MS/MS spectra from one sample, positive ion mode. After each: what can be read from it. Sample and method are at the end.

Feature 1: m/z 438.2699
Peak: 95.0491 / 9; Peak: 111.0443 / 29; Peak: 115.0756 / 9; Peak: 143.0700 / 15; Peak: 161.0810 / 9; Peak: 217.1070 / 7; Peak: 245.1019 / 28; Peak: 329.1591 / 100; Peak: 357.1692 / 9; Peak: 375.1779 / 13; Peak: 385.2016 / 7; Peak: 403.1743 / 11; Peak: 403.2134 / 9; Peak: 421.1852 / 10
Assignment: Small ions: 161.0810 C7H13O4+, 115.0756 C6H11O2+, 111.0443 C6H7O2+, 95.0491 C6H7O+. No confident formula. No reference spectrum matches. Observed at 451 s.

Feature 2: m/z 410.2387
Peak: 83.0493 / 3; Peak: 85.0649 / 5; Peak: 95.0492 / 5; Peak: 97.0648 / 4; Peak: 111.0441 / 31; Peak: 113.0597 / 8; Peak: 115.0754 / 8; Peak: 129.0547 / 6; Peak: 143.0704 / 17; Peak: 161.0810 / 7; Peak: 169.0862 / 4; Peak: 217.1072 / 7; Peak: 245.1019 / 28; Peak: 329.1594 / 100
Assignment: Small ions: 161.0810 C7H13O4+, 143.0704 C7H11O3+, 129.0547 C6H9O3+, 115.0754 C6H11O2+, 113.0597 C6H9O2+, 111.0441 C6H7O2+, 95.0492 C6H7O+, 85.0649 C5H9O+. No confident formula. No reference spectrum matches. Observed at 451 s.

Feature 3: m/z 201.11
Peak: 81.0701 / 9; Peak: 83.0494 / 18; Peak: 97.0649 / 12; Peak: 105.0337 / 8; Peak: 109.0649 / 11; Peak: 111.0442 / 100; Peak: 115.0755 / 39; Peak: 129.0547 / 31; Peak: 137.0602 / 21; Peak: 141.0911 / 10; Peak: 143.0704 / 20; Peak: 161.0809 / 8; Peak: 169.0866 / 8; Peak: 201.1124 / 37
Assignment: Small ions: 143.0704 C7H11O3+, 129.0547 C6H9O3+. No confident formula. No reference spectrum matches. Observed at 456 s.

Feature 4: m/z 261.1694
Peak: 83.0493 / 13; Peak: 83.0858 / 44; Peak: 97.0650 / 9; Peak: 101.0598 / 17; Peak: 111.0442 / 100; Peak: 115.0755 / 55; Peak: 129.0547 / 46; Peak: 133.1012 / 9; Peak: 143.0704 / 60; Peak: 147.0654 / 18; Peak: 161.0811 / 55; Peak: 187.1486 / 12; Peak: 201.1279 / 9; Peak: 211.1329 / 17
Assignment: Small ions: 161.0811 C7H13O4+, 147.0654 C6H11O4+, 143.0704 C7H11O3+, 129.0547 C6H9O3+, 115.0755 C6H11O2+, 101.0598 C5H9O2+, 97.0650 C6H9O+, 83.0858 C6H11+, 83.0493 C5H7O+. No confident formula. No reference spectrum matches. Observed at 437 s.

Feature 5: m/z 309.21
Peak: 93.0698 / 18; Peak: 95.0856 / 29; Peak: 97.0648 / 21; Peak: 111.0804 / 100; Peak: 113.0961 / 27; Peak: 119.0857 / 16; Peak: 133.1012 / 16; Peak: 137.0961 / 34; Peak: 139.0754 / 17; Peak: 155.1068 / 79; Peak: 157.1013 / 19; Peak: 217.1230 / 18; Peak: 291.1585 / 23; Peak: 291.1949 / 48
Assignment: The ion at 155.1068 would be the monomer if this is a proton-bound dimer. Small ions: 133.1012 C10H13+, 119.0857 C9H11+, 97.0648 C6H9O+, 95.0856 C7H11+, 93.0698 C7H9+. No confident formula. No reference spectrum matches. Observed at 397 s.

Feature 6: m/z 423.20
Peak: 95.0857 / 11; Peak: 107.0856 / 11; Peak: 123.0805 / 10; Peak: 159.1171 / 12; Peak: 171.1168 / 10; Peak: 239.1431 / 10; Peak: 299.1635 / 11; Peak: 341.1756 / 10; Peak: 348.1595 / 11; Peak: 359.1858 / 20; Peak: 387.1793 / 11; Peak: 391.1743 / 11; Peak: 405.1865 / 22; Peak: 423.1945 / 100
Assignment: Small ions: 171.1168 C13H15+, 159.1171 C12H15+, 123.0805 C8H11O+, 107.0856 C8H11+, 95.0857 C7H11+. No confident formula. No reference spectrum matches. Observed at 431 s.

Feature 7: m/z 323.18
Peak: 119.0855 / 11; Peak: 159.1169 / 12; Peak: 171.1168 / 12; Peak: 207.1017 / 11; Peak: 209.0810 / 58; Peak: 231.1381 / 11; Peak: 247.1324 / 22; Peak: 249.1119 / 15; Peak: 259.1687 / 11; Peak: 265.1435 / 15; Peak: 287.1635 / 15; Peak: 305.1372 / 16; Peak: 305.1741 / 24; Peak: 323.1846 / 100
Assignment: Likely calcium adduct ion: CaC13H33NO3S+. Observed at 424 s.

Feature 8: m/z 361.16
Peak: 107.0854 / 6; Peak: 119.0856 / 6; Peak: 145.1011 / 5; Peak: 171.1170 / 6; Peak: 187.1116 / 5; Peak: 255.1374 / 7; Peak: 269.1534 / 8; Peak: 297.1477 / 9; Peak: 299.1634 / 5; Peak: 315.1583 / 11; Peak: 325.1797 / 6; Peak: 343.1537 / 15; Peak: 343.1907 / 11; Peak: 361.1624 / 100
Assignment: Small ions: 171.1170 C13H15+, 145.1011 C11H13+, 119.0856 C9H11+, 107.0854 C8H11+. No confident formula. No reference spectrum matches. Observed at 407 s.

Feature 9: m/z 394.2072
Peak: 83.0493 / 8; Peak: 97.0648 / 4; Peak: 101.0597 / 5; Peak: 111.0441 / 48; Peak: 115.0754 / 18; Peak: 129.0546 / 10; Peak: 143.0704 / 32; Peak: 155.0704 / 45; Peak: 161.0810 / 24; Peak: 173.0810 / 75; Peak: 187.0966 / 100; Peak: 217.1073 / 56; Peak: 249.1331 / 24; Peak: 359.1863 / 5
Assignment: Small ions: 173.0810 C8H13O4+, 161.0810 C7H13O4+, 155.0704 C8H11O3+, 143.0704 C7H11O3+, 129.0546 C6H9O3+, 115.0754 C6H11O2+, 111.0441 C6H7O2+, 83.0493 C5H7O+. No confident formula. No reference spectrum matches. Observed at 420 s.

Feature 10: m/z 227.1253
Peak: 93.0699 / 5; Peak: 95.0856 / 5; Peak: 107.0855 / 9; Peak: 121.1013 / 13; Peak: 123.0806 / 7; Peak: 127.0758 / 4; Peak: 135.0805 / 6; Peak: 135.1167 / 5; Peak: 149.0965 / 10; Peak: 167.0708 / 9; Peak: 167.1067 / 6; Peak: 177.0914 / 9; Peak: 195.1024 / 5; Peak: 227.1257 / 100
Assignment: Small ions: 167.0708 C9H11O3+. No confident formula. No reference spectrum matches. Observed at 438 s.

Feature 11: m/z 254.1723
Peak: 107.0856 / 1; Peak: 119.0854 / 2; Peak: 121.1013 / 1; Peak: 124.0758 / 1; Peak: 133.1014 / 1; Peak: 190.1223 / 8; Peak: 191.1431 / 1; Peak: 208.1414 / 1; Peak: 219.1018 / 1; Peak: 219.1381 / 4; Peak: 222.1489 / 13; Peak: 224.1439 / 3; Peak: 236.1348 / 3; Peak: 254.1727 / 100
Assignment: No confident formula. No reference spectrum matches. Observed at 409 s.

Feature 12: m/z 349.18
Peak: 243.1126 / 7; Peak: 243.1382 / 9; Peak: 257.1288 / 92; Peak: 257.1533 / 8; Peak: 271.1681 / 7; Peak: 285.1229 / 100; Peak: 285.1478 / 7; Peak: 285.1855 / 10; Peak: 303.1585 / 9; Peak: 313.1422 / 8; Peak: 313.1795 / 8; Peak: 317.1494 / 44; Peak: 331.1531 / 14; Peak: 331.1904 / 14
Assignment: Reads as metal adduct ion. Observed at 426 s.

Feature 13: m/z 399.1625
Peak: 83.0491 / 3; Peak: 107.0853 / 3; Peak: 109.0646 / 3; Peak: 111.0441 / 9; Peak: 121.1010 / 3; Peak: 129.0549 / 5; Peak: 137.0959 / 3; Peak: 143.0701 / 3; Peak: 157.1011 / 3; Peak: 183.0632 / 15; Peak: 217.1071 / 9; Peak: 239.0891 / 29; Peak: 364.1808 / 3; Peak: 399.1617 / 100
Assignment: Small ions: 157.1011 C12H13+, 143.0701 C7H11O3+, 137.0959 C9H13O+, 129.0549 C6H9O3+, 121.1010 C9H13+, 111.0441 C6H7O2+, 109.0646 C7H9O+, 107.0853 C8H11+, 83.0491 C5H7O+. No confident formula. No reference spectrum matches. Observed at 440 s.

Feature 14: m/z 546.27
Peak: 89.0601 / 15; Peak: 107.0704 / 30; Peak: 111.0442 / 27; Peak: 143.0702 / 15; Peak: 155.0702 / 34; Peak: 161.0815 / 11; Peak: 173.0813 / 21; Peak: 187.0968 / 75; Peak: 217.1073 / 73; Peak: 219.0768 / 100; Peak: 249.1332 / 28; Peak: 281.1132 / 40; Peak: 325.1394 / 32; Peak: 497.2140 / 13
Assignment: Small ions: 155.0702 C8H11O3+, 143.0702 C7H11O3+, 111.0442 C6H7O2+, 107.0704 C4H11O3+, 89.0601 C4H9O2+. No confident formula. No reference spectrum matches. Observed at 445 s.

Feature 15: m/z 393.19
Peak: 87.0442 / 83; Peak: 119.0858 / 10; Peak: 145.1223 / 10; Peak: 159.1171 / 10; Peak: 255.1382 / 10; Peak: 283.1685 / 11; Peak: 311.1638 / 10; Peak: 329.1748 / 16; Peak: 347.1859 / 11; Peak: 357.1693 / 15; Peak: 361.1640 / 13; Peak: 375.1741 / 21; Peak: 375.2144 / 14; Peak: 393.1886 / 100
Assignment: Small ions: 159.1171 C12H15+, 145.1223 C8H17O2+, 119.0858 C9H11+, 87.0442 C4H7O2+. No confident formula. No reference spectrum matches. Observed at 422 s.

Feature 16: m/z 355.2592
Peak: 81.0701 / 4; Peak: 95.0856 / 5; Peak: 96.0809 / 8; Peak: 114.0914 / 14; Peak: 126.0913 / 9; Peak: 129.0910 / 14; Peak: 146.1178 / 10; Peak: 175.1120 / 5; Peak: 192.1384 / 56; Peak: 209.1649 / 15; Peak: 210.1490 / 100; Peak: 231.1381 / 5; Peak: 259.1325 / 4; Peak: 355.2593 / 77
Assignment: Small ions: 146.1178 C7H16NO2+, 129.0910 C7H13O2+, 126.0913 C7H12NO+, 114.0914 C6H12NO+, 96.0809 C6H10N+. No confident formula. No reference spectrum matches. Observed at 413 s.

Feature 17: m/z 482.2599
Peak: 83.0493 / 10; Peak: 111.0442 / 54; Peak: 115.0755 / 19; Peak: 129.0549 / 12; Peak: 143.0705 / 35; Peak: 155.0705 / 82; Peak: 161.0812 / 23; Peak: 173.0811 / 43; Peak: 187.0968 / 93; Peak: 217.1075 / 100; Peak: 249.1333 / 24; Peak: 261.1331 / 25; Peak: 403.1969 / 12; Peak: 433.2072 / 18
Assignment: Small ions: 173.0811 C8H13O4+, 161.0812 C7H13O4+, 155.0705 C8H11O3+, 143.0705 C7H11O3+, 129.0549 C6H9O3+, 115.0755 C6H11O2+, 111.0442 C6H7O2+, 83.0493 C5H7O+. No confident formula. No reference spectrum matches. Observed at 435 s.

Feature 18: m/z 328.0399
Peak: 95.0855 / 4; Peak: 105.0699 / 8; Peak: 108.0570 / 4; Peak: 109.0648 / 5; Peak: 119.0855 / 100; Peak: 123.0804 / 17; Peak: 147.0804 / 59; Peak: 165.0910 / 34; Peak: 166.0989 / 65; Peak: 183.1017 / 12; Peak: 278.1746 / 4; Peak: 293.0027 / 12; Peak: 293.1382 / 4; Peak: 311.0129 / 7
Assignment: Small ions: 123.0804 C8H11O+, 119.0855 C9H11+, 109.0648 C7H9O+, 105.0699 C8H9+. No confident formula. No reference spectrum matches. Observed at 417 s.

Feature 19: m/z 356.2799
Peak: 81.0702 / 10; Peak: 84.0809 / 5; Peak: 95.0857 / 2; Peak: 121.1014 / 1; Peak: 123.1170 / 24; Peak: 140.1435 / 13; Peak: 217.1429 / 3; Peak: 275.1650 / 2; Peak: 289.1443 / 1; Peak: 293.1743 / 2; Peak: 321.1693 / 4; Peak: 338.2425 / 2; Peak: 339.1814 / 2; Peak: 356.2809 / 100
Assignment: Small ions: 140.1435 C9H18N+, 123.1170 C9H15+, 121.1014 C9H13+, 95.0857 C7H11+, 84.0809 C5H10N+, 81.0702 C6H9+. Often a marker: 84.0809 (lysine or pipecolate immonium); isomers are possible. No confident formula. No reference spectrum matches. Observed at 458 s.

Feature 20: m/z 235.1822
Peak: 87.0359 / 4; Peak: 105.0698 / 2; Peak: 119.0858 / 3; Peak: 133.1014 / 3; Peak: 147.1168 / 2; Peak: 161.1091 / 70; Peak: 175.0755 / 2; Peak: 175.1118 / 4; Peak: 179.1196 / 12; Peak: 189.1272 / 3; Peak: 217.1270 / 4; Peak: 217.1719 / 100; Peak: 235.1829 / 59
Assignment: No confident formula. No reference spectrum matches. Observed at 394 s.

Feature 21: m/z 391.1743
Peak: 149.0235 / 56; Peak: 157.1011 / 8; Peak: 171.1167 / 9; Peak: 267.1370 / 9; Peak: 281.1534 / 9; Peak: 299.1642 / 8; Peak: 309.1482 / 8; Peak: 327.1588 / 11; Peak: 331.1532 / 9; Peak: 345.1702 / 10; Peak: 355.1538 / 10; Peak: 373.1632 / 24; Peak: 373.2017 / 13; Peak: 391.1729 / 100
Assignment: Small ions: 171.1167 C13H15+, 157.1011 C12H13+. No confident formula. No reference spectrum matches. Observed at 396 s.

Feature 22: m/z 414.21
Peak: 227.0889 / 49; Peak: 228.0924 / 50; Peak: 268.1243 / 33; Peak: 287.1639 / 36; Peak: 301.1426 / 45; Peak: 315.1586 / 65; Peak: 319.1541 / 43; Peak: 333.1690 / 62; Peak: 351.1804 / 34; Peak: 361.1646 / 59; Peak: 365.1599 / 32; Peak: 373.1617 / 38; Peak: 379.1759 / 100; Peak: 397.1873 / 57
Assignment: No confident formula. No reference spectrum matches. Observed at 409 s.

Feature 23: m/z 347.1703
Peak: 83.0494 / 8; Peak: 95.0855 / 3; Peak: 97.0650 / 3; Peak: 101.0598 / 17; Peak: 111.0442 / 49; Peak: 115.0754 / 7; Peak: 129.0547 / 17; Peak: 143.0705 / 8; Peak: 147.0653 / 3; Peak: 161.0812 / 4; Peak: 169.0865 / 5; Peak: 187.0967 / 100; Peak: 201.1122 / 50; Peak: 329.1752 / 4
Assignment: Small ions: 143.0705 C7H11O3+, 129.0547 C6H9O3+, 115.0754 C6H11O2+, 111.0442 C6H7O2+, 101.0598 C5H9O2+, 83.0494 C5H7O+. No confident formula. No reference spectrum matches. Observed at 455 s.

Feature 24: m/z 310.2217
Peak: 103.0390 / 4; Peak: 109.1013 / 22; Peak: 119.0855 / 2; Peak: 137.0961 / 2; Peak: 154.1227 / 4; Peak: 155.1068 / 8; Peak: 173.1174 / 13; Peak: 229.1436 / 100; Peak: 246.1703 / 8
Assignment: Small ions: 109.1013 C8H13+. No confident formula. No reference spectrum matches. Observed at 402 s.

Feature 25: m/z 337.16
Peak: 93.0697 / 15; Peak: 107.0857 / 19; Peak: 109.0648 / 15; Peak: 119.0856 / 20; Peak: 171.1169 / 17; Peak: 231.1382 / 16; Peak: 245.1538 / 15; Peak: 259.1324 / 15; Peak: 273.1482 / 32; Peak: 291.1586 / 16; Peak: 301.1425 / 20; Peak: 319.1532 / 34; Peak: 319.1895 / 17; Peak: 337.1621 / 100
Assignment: Likely calcium adduct ion: CaC13H31NO4S+. Observed at 409 s.

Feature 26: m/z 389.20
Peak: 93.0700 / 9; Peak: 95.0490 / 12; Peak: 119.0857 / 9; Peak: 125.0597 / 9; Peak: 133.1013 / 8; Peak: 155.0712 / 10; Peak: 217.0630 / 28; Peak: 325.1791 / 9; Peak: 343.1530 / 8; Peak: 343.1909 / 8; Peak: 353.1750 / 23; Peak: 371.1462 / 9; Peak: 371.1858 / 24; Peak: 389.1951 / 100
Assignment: Small ions: 133.1013 C10H13+, 125.0597 C7H9O2+, 119.0857 C9H11+, 95.0490 C6H7O+, 93.0700 C7H9+. No confident formula. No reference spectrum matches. Observed at 403 s.

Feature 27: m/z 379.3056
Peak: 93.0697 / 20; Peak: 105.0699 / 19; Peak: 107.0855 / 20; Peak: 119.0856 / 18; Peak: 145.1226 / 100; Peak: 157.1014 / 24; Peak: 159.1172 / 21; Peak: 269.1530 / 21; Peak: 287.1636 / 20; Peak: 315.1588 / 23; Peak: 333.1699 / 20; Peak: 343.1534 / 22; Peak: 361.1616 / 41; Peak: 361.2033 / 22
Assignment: Small ions: 159.1172 C12H15+, 157.1014 C12H13+, 145.1226 C8H17O2+, 119.0856 C9H11+, 107.0855 C8H11+, 105.0699 C8H9+, 93.0697 C7H9+. No confident formula. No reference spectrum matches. Observed at 433 s.

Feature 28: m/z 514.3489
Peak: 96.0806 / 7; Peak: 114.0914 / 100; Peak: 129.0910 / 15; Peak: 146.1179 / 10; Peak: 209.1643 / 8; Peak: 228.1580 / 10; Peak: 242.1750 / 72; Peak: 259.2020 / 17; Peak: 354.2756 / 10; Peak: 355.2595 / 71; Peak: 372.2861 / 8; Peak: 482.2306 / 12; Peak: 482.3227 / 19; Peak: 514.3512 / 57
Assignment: Small ions: 146.1179 C7H16NO2+, 129.0910 C7H13O2+, 114.0914 C6H12NO+, 96.0806 C6H10N+. No confident formula. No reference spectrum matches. Observed at 395 s.

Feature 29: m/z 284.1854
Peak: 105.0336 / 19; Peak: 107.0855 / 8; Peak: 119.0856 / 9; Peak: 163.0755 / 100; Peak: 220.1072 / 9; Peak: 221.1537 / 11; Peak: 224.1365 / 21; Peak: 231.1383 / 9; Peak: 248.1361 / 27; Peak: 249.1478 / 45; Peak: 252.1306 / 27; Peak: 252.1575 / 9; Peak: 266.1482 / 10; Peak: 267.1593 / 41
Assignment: Small ions: 119.0856 C9H11+, 107.0855 C8H11+. No confident formula. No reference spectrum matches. Observed at 455 s.

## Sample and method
Source given for the study: environmental samples
Mass spectrometer: Q Exactive
Extract: PPL solid phase extraction
Setting: coral reef
Material: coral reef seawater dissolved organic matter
Dataset: Coral Reef DOM - HRAMP
